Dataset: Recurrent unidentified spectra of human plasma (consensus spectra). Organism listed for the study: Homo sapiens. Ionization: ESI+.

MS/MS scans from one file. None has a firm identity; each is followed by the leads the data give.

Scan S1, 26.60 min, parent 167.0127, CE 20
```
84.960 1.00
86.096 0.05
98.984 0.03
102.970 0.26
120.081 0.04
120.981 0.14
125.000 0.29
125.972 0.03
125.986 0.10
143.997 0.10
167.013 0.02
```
Likely inorganic or metal-containing ion. Estimated probability 0.80.

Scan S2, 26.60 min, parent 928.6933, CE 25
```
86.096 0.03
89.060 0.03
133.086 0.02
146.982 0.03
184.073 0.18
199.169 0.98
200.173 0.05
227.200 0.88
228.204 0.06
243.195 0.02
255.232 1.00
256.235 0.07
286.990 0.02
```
Tentatively CCCCCCCCCCCC(=O)OCCOCCOCCOCCOCCOCCOCCOCCOCCOCCOCCOCCOC(=O)CCCCCCCCCCC or a related isomer (C48H94O15, [M+NH4]+). Class: Glycerolipids. Estimated probability 0.51.
Fragment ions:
  255.232 = C16H31O2+
  227.200 = C14H27O2+
  199.169 = C12H23O2+
  184.073 = C9H12O4+•
Structure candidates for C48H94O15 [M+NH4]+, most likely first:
  CCCCCCCCCCCC(=O)OCCOCCOCCOCCOCCOCCOCCOCCOCCOCCOCCOCCOC(=O)CCCCCCCCCCC: 51%
  CCCCCCCCCCCCCC(=O)OCCOCCOCCOCCOCCOCCOCCOCCOCCOCCOCCOCCOC(=O)CCCCCCCCC (in silico): 5%
  something else: 44%

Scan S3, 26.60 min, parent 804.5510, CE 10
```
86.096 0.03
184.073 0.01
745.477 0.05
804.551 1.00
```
Likely the lipid PC 36:4 (C44H80NO8P, [M+Na]+). Estimated probability 0.72.
Fragment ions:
  804.551 = precursor
  745.477 = C41H71NaO8P+ (loss of C3H9N)
  86.096 = C5H12N+

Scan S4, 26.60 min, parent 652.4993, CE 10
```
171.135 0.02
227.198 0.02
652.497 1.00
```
The ion is C34H70NO10+.

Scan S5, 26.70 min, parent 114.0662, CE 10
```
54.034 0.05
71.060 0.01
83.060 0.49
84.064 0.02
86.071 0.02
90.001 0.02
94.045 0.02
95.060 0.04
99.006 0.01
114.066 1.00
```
Likely formula C4H7N3O ([M+H]+, ion C4H8N3O+).

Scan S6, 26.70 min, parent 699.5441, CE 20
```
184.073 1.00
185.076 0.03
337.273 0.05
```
Likely formula C39H75N2O6P ([M+H]+, ion C39H76N2O6P+). Class: Sphingolipids. Estimated probability 0.72.
Fragment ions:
  337.273 = C21H37O3+
  184.073 = C5H15NO4P+

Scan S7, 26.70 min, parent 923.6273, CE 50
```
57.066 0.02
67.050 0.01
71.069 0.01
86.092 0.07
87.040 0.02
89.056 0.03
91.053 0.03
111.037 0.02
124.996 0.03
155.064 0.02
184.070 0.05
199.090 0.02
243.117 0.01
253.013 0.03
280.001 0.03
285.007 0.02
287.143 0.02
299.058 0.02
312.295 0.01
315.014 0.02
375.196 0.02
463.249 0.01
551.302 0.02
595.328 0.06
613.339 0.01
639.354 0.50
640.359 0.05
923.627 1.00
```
Tentatively CCCCCCCCCCCCCCCCCC(=O)OCCOCCOCCOCCOCCOCCOCCOCCOCCOCCOCCOCCOCCOCCO or a related isomer (C46H92O16, [M+Na]+). Another ion of the same compound would help confirm this. Estimated probability 0.65.
Fragment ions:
  923.627 = precursor
  639.354 = C28H56NaO14+
  91.053 = C7H7+

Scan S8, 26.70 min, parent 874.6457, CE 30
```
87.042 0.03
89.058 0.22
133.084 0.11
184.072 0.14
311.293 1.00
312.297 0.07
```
Likely formula C44H88O15 ([M+NH4]+, ion C44H92NO15+).

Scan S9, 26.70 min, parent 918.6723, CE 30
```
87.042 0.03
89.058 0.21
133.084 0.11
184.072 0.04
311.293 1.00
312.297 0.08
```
Ion formula probably C46H96NO16+.

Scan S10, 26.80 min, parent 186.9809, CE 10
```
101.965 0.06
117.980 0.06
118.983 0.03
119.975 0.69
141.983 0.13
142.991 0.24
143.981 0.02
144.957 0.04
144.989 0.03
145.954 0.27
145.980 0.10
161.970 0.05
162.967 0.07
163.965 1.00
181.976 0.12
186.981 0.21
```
Likely inorganic or metal-containing ion. Estimated probability 0.80.

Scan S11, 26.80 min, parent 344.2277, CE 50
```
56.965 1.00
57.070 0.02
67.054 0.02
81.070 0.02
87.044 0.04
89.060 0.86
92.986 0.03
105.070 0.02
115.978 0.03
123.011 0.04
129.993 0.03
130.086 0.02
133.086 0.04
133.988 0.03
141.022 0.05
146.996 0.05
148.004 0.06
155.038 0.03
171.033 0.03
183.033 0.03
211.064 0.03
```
Ion formula probably C14H34NO8+. Much of the strong signal is not assigned to this ion.

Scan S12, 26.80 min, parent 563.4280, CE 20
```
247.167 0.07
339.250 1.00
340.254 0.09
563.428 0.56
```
Ion formula probably C32H60NaO6+. Estimated probability 0.59.
Fragment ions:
  563.428 = precursor
  339.250 = C18H36NaO4+
  247.167 = C14H24NaO2+

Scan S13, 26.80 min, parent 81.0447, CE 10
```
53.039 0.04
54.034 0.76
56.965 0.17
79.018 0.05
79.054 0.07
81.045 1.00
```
Likely formula C4H4N2 ([M+H]+, ion C4H5N2+). Estimated probability 0.89.
Fragment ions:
  81.045 = precursor
  54.034 = C3H4N+ (loss of HCN)
Structure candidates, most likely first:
  Pyrimidine, c1cncnc1 as [M+H]+: 34%
  1H-imidazol-5-ylmethanol, OCc1cnc[nH]1 as [M+H-H2O]+: 7%
  Pyrazine, c1cnccn1 as [M+H]+: 3%
  something else: 56%

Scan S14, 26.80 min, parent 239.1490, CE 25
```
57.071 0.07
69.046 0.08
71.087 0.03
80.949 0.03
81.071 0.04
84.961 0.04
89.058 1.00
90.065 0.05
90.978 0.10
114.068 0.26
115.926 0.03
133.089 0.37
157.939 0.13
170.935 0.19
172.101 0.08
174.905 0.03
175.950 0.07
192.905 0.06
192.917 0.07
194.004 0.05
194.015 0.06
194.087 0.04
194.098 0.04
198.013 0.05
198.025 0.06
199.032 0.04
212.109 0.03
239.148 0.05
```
Likely formula C10H22O6 ([M+H]+, ion C10H23O6+). Much of the strong signal is not assigned to this ion.

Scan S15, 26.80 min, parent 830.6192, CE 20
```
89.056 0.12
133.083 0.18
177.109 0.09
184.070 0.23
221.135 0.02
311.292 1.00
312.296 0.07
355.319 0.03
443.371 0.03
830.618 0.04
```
The ion is C42H88NO14+.
